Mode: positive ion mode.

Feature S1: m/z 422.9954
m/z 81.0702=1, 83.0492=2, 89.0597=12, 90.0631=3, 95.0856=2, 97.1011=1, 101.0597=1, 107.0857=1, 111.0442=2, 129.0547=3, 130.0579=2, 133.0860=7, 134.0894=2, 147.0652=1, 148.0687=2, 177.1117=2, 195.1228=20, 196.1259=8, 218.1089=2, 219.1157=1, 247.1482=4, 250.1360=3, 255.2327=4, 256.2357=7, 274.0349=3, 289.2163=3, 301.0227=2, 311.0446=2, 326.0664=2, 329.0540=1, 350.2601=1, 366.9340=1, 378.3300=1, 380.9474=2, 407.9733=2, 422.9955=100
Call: By mass alone: 147.0652 C6H11O4+, 133.0860 C6H13O3+, 129.0547 C6H9O3+, 111.0442 C6H7O2+, 107.0857 C8H11+, 101.0597 C5H9O2+, 97.1011 C7H13+, 95.0856 C7H11+, 89.0597 C4H9O2+, 83.0492 C5H7O+, 81.0702 C6H9+. Commonly read as 133.0860 (polyethylene glycol unit), 89.0597 (polyethylene glycol unit), though other structures fit. No formula scored well. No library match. RT = 668 s

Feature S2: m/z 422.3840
m/z 83.0494=13 "C5H7O+", 89.0598=79, 90.0632=11, 101.0598=68 "C5H9O2+", 102.0631=29, 103.0638=10, 107.0704=11 "C4H11O3+", 111.0441=71 "C6H7O2+", 112.0474=32, 113.0495=8, 127.1119=16 "C8H15O+", 129.0547=82 "C6H9O3+", 130.0581=38, 133.0860=26, 145.1224=17 "C8H17O2+", 146.1259=12, 147.0653=68 "C6H11O4+", 148.0686=32, 149.0708=8, 155.0705=16, 156.0737=12, 163.1330=26 "C8H19O3+", 164.1365=18, 165.1382=12, 173.0810=19, 174.0844=20, 175.0859=13, 177.1125=8, 195.1228=100 "C8H19O5+", 255.2319=22, 285.2058=8, 286.2098=19, 287.2118=32, 349.2565=8, 377.3267=10 "C21H45O5+ (C2H7N lost)", 422.3859=7 "C23H52NO5+ (precursor)"
Call: Ion C23H52NO5+, likely [M+NH4]+ of C23H48O5; structure open. A better scan would help confirm this. RT = 669 s.
Chance of each structure for C23H48O5 [M+NH4]+: 2-[2-[2-(2-pentadecoxyethoxy)ethoxy]ethoxy]ethanol, CCCCCCCCCCCCCCCOCCOCCOCCOCCO, p=0.39; none of these, p=0.61

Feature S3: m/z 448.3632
m/z 83.0493=12 "C5H7O+", 83.0859=4 "C6H11+", 89.0598=38, 101.0597=61 "C5H9O2+", 101.0963=4 "C6H13O+", 102.1281=6, 107.0705=13 "C4H11O3+", 107.0859=9 "C8H11+", 111.0441=87 "C6H7O2+", 129.0546=100 "C6H9O3+", 145.1223=41 "C8H17O2+", 147.0652=89 "C6H11O4+", 151.1120=7 "C10H15O+", 155.0703=27 "C8H11O3+", 157.0869=7 "C8H13O3+", 163.1330=68 "C8H19O3+", 173.0811=42 "C8H13O4+", 217.1075=26 "C10H17O5+", 241.1812=7, 255.1587=15, 273.1698=16, 285.2062=64, 291.1808=12 "C14H27O6+", 403.3078=11, 448.3622=33 "C24H50NO6+ (precursor)"
Call: Tentatively 2-[2-(2-octanoyloxyethoxy)ethoxy]ethyl decanoate, CCCCCCCCCC(=O)OCCOCCOCCOC(=O)CCCCCCC or a related isomer (C24H46O6, [M+NH4]+). RT = 669 s

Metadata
Source given for the study: environmental samples
MS platform: Q Exactive
Study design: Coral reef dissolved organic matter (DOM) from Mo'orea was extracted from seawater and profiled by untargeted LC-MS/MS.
Material: seawater DOM (PPL extract)
Setting: coral reef, Mo'orea
Method: Q Exactive LC-MS/MS, PPL extract
Dataset: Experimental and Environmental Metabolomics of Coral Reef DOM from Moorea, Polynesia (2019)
